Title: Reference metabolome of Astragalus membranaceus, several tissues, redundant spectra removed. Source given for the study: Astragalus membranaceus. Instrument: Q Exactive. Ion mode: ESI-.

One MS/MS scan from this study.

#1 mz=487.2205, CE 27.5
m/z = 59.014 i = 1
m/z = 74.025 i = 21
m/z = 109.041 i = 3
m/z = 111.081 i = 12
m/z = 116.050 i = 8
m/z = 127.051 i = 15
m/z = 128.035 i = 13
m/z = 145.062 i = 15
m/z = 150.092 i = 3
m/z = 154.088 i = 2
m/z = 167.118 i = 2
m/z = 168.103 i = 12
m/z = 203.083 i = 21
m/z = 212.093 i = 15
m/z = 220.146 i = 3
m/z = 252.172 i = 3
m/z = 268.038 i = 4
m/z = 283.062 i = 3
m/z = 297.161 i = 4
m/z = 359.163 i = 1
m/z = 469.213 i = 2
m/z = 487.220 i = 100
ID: Small ions: 154.088 C8H12NO2-, 150.092 C9H12NO-, 145.062 C5H9N2O3-, 128.035 C5H6NO3-, 127.051 C5H7N2O2-, 116.050 C8H6N-, 111.081 C7H11O-, 109.041 C5H5N2O-, 74.025 C2H4NO2-, 59.014 C2H3O2-. Often a marker: 74.025 (glycinate); isomers are possible. Ranked ion formulas (unconfirmed): C24H31N4O7- 0.25.
